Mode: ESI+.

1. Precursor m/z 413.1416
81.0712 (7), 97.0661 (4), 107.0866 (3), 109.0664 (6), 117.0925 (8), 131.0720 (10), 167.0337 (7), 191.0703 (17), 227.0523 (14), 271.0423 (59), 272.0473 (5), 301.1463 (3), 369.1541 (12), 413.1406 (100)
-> Best ion formula, uncertain: C17H26NaO10+. This scan alone may not settle the call. tR 194 s.
Fragment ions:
  107.0866 C8H11+
  167.0337 C8H7O4+
  191.0703 C11H11O3+
  227.0523 C8H12NaO6+
  271.0423 C9H12NaO8+
  369.1541 C16H26NaO8+ (CO2 lost)
  413.1406 C17H26NaO10+ (precursor)

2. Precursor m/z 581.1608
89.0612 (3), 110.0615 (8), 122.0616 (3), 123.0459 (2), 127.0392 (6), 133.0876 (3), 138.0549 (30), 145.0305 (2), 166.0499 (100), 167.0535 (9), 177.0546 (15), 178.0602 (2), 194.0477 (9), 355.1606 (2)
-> By mass alone: 138.0549 C7H8NO2+, 127.0392 C6H7O3+. tR 184 s.

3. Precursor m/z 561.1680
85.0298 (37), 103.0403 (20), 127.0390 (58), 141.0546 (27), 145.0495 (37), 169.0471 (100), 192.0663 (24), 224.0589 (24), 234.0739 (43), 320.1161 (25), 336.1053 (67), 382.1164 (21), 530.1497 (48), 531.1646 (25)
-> By mass alone: 141.0546 C7H9O3+, 127.0390 C6H7O3+. tR 193 s.

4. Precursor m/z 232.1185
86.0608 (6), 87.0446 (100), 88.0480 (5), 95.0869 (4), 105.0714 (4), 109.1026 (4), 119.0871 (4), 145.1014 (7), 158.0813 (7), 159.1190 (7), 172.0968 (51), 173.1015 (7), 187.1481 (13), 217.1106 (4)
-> Ion C10H18NO5+, likely [M+H]+ of C10H17NO5; structure open. This scan alone may not settle the call. tR 187 s.
Chance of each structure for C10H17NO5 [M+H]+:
  2-[acetyl(2-acetyloxyethyl)amino]ethyl acetate, CC(=O)OCCN(CCOC(C)=O)C(C)=O (13%)
  other (87%)
Fragment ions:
  86.0608 C4H8NO+
  87.0446 C4H7O2+
  158.0813 C7H12NO3+ (C3H6O2 lost)
  172.0968 C8H14NO3+ (C2H4O2 lost)

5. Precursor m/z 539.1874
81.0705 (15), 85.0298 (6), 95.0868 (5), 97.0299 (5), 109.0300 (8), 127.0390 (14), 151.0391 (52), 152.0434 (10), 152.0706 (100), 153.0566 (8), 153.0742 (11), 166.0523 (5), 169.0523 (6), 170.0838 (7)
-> By mass alone: 152.0706 C8H10NO2+, 127.0390 C6H7O3+, 81.0705 C6H9+. tR 195 s.

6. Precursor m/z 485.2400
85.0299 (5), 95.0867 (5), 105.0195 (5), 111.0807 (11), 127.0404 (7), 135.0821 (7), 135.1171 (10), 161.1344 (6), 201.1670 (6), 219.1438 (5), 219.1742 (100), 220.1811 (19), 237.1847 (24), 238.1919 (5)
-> Best ion formula, uncertain: C24H37O10+. This scan alone may not settle the call. tR 186 s.
Fragment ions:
  111.0807 C7H11O+
  135.1171 C10H15+
  219.1742 C15H23O+
  237.1847 C15H25O2+

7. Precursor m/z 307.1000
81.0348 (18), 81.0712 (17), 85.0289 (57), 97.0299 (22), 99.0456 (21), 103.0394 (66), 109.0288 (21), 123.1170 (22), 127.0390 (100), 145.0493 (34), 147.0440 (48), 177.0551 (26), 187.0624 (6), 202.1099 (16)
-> By mass alone: 127.0390 C6H7O3+, 123.1170 C9H15+, 109.0288 C6H5O2+, 103.0394 C4H7O3+, 85.0289 C4H5O2+. Tentative formulas, best first: C16H19O4S+, score 0.40. tR 187 s.

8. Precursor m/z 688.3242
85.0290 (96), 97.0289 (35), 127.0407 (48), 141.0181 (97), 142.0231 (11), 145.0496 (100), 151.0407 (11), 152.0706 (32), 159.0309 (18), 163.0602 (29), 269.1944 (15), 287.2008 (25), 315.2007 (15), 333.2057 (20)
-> By mass alone: 152.0706 C8H10NO2+, 97.0289 C5H5O2+, 85.0290 C4H5O2+. tR 186 s.

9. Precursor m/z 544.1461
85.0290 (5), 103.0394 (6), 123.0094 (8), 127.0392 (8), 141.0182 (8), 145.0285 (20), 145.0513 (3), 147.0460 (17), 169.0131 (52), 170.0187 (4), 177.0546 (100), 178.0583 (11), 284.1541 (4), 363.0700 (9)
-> Ion C26H26NO12+, likely [M+NH4]+ of C26H22O12; structure open. tR 203 s.
Fragment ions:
  85.0290 C4H5O2+
  103.0394 C4H7O3+
  127.0392 C6H7O3+
  141.0182 C6H5O4+
  145.0285 C9H5O2+
  169.0131 C7H5O5+
  177.0546 C10H9O3+

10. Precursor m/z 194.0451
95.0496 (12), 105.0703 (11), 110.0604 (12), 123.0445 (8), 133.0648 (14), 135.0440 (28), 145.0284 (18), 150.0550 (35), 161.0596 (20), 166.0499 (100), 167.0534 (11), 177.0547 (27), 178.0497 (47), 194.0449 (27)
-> Composition C9H8NO4+; not identified further. tR 201 s.
Chance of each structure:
  DIMBOA, COc1ccc2c(c1)OC(O)C(=O)N2O as [M+H-H2O]+ (30%)
  6-methoxy-2-oxo-1,3-benzoxazole-3-carbaldehyde, COc1ccc2c(c1)oc(=O)n2C=O as [M+H]+ (5%)
  other (65%)
Fragment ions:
  95.0496 C6H7O+ (C3HNO3 lost)
  110.0604 C6H8NO+ (C3O3 lost)
  123.0445 C7H7O2+ (C2HNO2 lost)
  135.0440 C8H7O2+ (CHNO2 lost)
  150.0550 C8H8NO2+ (CO2 lost)
  166.0499 C8H8NO3+ (CO lost)
  194.0449 C9H8NO4+ (precursor)

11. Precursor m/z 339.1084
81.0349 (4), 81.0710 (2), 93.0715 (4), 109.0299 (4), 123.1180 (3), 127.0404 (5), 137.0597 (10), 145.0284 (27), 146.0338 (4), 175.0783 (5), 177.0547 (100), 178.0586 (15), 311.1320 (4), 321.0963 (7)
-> Ion C16H19O8+, likely [M+H-H2O]+ of C16H20O9; structure open. This scan alone may not settle the call. tR 191 s.
Fragment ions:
  137.0597 C8H9O2+
  145.0284 C9H5O2+
  177.0547 C10H9O3+
  321.0963 C16H17O7+ (H2O lost)

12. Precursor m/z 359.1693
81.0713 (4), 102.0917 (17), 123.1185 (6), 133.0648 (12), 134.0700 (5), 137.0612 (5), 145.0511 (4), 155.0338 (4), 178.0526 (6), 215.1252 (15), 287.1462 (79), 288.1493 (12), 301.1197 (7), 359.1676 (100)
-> By mass alone: 145.0511 C7H5N4+, 102.0917 C5H12NO+. tR 186 s.

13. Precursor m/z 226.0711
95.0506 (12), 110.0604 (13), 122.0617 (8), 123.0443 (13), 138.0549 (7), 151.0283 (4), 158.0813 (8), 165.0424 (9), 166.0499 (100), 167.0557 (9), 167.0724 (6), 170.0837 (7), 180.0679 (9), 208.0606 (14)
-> [M+H]+ of C10H11NO5; a weak lead is HDMBOA, COc1ccc2c(c1)OC(O)C(=O)N2OC or something close to it. This scan alone may not settle the call. tR 198 s.
Chance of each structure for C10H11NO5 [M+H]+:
  HDMBOA, COc1ccc2c(c1)OC(O)C(=O)N2OC (25%)
  other (75%)
Fragment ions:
  110.0604 C6H8NO+
  123.0443 C7H7O2+
  138.0549 C7H8NO2+ (C3H4O3 lost)
  166.0499 C8H8NO3+ (C2H4O2 lost)
  208.0606 C10H10NO4+ (H2O lost)

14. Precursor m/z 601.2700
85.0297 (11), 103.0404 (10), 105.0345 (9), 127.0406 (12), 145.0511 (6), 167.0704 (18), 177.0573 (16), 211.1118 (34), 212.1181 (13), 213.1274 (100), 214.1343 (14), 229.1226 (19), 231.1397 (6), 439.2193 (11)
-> Neutral losses: C6H10O5 to 439.2193. By mass alone: 145.0511 C7H5N4+. tR 200 s.

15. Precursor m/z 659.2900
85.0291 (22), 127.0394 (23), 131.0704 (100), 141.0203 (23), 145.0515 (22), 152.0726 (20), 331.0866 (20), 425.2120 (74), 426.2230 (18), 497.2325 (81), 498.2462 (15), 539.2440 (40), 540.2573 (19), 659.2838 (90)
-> By mass alone: 145.0515 C7H5N4+, 131.0704 C6H11O3+, 127.0394 C6H7O3+, 85.0291 C4H5O2+. tR 190 s.

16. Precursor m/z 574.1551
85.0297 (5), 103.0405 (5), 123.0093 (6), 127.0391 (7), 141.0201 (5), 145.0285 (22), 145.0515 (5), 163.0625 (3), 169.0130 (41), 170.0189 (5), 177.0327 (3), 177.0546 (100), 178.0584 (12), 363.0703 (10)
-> Best ion formula, uncertain: C27H28NO13+. tR 203 s.
Fragment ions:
  127.0391 C6H7O3+
  145.0285 C9H5O2+
  169.0130 C7H5O5+
  177.0546 C10H9O3+
  363.0703 C17H15O9+

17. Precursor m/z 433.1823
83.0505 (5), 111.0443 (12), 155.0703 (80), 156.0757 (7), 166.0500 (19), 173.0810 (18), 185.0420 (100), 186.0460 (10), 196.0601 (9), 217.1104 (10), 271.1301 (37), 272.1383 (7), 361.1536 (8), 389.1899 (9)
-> Neutral losses: C6H10O5 to 271.1301. By mass alone: 155.0703 C8H11O3+, 111.0443 C6H7O2+. tR 199 s.

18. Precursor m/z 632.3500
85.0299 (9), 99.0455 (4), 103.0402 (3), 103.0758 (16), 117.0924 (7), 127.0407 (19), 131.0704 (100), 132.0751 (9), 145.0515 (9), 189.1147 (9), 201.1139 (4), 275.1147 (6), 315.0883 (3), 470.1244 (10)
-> By mass alone: 145.0515 C7H5N4+, 131.0704 C6H11O3+, 103.0758 C5H11O2+. tR 195 s.

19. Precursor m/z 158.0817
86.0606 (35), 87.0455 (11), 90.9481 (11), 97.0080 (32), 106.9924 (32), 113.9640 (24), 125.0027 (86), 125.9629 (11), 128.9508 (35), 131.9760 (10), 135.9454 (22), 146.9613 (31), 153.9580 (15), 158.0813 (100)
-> Best ion formula, uncertain: C7H12NO3+. Another ion of the same compound would help confirm this. Some main peaks are unassigned, so the spectrum may be mixed. tR 192 s.

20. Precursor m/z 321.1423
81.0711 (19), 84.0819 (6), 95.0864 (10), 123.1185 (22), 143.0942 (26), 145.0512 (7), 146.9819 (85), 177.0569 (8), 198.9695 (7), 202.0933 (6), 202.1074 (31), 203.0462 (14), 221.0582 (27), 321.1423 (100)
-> By mass alone: 145.0512 C7H5N4+, 95.0864 C7H11+. tR 196 s.

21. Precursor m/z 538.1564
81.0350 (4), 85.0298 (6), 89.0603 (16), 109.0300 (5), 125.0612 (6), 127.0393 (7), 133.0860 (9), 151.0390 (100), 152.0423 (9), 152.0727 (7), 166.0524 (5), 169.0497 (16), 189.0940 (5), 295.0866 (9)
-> Composition C24H28NO13+; not identified further. This scan alone may not settle the call. tR 197 s.
Fragment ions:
  89.0603 C4H9O2+
  127.0393 C6H7O3+
  133.0860 C6H13O3+
  151.0390 C8H7O3+
  169.0497 C8H9O4+

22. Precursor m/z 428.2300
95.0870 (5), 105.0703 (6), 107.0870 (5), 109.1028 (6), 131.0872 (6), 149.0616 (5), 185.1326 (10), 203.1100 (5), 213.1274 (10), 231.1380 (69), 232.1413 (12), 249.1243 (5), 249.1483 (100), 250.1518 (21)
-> Best ion formula, uncertain: C21H34NO8+. This scan alone may not settle the call. tR 198 s.
Fragment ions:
  105.0703 C8H9+
  185.1326 C14H17+
  213.1274 C15H17O+
  231.1380 C15H19O2+
  249.1483 C15H21O3+

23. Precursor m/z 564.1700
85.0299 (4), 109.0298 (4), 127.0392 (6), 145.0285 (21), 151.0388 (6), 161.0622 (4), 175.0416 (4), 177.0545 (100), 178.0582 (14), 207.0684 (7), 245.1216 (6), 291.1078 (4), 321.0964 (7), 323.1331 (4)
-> Best ion formula, uncertain: C26H30NO13+. This scan alone may not settle the call. tR 187 s.
Fragment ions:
  127.0392 C6H7O3+
  145.0285 C9H5O2+
  151.0388 C8H7O3+
  177.0545 C10H9O3+
  291.1078 C12H19O8+
  321.0964 C16H17O7+

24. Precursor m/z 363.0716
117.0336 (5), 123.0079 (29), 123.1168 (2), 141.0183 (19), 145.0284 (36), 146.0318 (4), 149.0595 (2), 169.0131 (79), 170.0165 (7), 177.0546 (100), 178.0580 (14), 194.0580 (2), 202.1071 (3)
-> Best ion formula, uncertain: C17H15O9+. Possibly formed in the source. tR 203 s.
Fragment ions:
  117.0336 C8H5O+
  141.0183 C6H5O4+
  145.0284 C9H5O2+
  169.0131 C7H5O5+
  177.0546 C10H9O3+

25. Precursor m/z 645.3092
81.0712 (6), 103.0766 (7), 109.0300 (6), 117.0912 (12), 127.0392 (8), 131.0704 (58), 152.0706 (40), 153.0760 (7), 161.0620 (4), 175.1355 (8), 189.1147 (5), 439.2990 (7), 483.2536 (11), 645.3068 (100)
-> By mass alone: 152.0706 C8H10NO2+, 131.0704 C6H11O3+, 127.0392 C6H7O3+, 117.0912 C6H13O2+. tR 190 s.

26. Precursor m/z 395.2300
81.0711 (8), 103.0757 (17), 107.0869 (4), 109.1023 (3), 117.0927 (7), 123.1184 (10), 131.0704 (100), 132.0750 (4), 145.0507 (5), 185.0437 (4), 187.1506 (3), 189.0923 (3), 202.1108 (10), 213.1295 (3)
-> By mass alone: 131.0704 C6H11O3+, 103.0757 C5H11O2+. tR 199 s.

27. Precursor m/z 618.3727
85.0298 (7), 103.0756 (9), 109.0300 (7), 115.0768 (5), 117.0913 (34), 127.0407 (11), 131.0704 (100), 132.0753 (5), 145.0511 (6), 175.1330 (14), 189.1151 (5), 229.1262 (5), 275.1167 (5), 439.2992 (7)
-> By mass alone: 145.0511 C7H5N4+, 131.0704 C6H11O3+, 117.0913 C6H13O2+, 103.0756 C5H11O2+. tR 189 s.

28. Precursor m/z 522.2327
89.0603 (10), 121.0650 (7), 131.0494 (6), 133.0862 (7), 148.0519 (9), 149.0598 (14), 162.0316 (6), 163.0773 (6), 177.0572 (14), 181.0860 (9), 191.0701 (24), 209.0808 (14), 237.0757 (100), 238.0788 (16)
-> Ion C26H36NO10+, likely [M+NH4]+ of C26H32O10; structure open. This scan alone may not settle the call. tR 197 s.
Fragment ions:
  89.0603 C4H9O2+
  121.0650 C8H9O+
  131.0494 C9H7O+
  133.0862 C6H13O3+
  149.0598 C9H9O2+
  177.0572 C13H7N+•
  181.0860 C10H13O3+
  191.0701 C11H11O3+
  209.0808 C11H13O4+
  237.0757 C12H13O5+

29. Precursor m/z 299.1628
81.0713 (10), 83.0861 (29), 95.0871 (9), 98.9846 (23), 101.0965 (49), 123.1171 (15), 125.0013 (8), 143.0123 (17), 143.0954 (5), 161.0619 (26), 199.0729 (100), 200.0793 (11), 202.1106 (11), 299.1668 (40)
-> [M+H]+ of C12H27O6P; a weak lead is Bis(2-butoxyethyl) hydrogen phosphate, CCCCOCCOP(=O)(O)OCCOCCCC or something close to it. tR 194 s.
Chance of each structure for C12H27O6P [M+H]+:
  Bis(2-butoxyethyl) hydrogen phosphate, CCCCOCCOP(=O)(O)OCCOCCCC (37%)
  other (63%)
Fragment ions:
  83.0861 C6H11+
  98.9846 H4O4P+
  101.0965 C6H13O+
  123.1171 C9H15+
  199.0729 C6H16O5P+

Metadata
Source: Zea mays
Instrument: Q-Exactive
Study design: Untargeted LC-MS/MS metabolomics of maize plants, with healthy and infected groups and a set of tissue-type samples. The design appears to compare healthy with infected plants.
Method: Q-Exactive LC-MS/MS
Health: infected
Title: 3D-Maize I
